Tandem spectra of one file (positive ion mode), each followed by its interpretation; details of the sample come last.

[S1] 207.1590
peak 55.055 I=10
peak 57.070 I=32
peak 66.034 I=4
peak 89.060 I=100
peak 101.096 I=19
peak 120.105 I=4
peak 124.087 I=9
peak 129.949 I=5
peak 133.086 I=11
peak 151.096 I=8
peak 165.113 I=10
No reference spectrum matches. No confident formula. Fragments with one fitting formula: 165.113 C8H13N4+, 133.086 C6H13O3+, 124.087 C6H10N3+, 101.096 C6H13O+, 89.060 C4H9O2+, 57.070 C4H9+. Commonly read as 89.060 (polyethylene glycol unit), though other structures fit. Retention time: 703 s.

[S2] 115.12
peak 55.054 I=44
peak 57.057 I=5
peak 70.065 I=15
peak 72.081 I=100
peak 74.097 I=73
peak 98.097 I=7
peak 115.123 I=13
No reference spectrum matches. No confident formula. Retention time: 702 s.

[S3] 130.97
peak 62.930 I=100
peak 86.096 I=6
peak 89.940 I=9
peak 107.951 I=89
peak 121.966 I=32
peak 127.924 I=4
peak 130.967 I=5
Reads as inorganic or metal-containing ion. Retention time: 699 s.

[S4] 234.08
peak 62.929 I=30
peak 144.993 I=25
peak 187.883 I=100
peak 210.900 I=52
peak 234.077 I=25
Reads as inorganic or metal-containing ion. Retention time: 703 s.

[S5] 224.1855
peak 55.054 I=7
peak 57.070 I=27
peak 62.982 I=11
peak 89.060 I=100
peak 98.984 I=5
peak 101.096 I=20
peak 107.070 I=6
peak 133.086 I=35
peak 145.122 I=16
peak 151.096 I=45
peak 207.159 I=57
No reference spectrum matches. No confident formula. Fragments with one fitting formula: 107.070 C4H11O3+. Retention time: 692 s.

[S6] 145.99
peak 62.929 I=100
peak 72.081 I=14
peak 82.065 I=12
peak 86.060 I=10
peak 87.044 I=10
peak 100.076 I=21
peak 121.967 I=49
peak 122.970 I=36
Reads as inorganic or metal-containing ion. This scan alone may not settle the call. Retention time: 686 s.

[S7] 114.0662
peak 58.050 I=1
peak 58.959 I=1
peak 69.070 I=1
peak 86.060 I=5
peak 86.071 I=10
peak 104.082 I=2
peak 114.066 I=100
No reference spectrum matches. No confident formula. Fragments with one fitting formula: 86.071 C3H8N3+, 86.060 C4H8NO+, 69.070 C5H9+. Retention time: 671 s.

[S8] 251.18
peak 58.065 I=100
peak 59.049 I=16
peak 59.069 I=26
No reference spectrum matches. No confident formula. Fragments with one fitting formula: 59.049 C3H7O+, 58.065 C3H8N+. Retention time: 685 s.

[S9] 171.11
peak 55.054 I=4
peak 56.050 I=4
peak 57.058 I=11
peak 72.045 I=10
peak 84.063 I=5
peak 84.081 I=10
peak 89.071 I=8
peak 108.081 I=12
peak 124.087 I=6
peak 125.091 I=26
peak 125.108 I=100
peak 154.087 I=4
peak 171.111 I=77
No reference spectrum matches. No confident formula. Fragments with one fitting formula: 124.087 C6H10N3+, 89.071 C3H9N2O+. Retention time: 684 s.

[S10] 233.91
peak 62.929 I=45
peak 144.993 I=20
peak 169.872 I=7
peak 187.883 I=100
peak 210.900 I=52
Reads as inorganic or metal-containing ion. Retention time: 686 s.

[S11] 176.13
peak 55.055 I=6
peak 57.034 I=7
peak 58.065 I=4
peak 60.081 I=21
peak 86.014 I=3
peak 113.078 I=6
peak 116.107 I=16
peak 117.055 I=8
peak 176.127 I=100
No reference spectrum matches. No confident formula. Fragments with one fitting formula: 117.055 C5H9O3+, 60.081 C3H10N+, 58.065 C3H8N+, 57.034 C3H5O+, 55.055 C4H7+. Retention time: 683 s.

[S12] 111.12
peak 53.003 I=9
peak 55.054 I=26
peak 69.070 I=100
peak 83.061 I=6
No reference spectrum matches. No confident formula. Retention time: 696 s.

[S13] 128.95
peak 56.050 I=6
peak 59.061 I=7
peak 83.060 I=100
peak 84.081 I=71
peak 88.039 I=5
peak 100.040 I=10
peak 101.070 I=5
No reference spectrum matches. No confident formula. Retention time: 684 s.

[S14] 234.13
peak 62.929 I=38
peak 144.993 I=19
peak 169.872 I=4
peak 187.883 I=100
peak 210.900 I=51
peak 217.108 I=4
Reads as inorganic or metal-containing ion. Retention time: 689 s.

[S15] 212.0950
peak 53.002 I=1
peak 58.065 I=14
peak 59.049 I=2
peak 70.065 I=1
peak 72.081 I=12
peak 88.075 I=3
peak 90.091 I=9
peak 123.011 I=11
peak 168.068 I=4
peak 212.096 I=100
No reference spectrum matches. No confident formula. Fragments with one fitting formula: 90.091 C4H12NO+, 88.075 C4H10NO+, 72.081 C4H10N+, 59.049 C3H7O+, 58.065 C3H8N+. Retention time: 695 s.

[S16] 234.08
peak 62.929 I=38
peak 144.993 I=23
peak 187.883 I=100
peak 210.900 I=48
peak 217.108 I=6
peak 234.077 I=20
Reads as inorganic or metal-containing ion. Retention time: 687 s.

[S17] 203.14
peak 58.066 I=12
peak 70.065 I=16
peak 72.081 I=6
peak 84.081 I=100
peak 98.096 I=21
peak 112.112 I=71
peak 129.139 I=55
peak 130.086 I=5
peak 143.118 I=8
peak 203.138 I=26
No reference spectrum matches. No confident formula. Fragments with one fitting formula: 143.118 C7H15N2O+, 130.086 C6H12NO2+, 129.139 C7H17N2+, 112.112 C7H14N+, 98.096 C6H12N+, 84.081 C5H10N+, 72.081 C4H10N+, 70.065 C4H8N+, 58.066 C3H8N+. Commonly read as 84.081 (lysine or pipecolate immonium), 70.065 (proline immonium), though other structures fit. Retention time: 672 s.

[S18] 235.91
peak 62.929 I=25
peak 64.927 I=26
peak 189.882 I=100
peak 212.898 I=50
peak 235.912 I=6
Reads as inorganic or metal-containing ion. Retention time: 687 s.

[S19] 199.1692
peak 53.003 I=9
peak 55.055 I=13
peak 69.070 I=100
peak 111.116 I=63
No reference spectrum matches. No confident formula. Fragments with one fitting formula: 111.116 C8H15+, 69.070 C5H9+. Retention time: 700 s.

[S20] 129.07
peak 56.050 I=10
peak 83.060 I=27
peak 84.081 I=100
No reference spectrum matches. No confident formula. Retention time: 689 s.

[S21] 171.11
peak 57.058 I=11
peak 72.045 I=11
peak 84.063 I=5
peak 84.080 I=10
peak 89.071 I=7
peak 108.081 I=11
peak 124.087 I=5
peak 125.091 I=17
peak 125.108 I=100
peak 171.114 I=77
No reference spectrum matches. No confident formula. Fragments with one fitting formula: 124.087 C6H10N3+, 89.071 C3H9N2O+. Retention time: 700 s.

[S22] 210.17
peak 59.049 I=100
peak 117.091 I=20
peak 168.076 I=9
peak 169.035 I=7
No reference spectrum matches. No confident formula. Retention time: 681 s.

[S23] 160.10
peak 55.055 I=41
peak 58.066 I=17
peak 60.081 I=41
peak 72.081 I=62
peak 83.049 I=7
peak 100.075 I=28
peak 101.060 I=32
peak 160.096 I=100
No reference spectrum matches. No confident formula. Retention time: 686 s.

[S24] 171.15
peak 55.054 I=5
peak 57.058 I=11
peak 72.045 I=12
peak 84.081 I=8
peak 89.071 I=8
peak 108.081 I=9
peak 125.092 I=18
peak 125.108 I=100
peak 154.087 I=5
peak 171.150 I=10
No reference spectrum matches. No confident formula. Fragments with one fitting formula: 89.071 C3H9N2O+, 84.081 C5H10N+, 72.045 C3H6NO+, 55.054 C4H7+. Retention time: 699 s.

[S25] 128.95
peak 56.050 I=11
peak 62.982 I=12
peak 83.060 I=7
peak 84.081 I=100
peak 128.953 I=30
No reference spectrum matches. No confident formula. Retention time: 701 s.

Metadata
Source: Homo sapiens
Instrument: Q Exactive
Run details: extract: chloroform/methanol/water (1:3:1); clinical group: resistant hypertension patients; material: urine; smoking: ExSmoker; method: pHILIC, Q Exactive, positive mode MS/MS
Study: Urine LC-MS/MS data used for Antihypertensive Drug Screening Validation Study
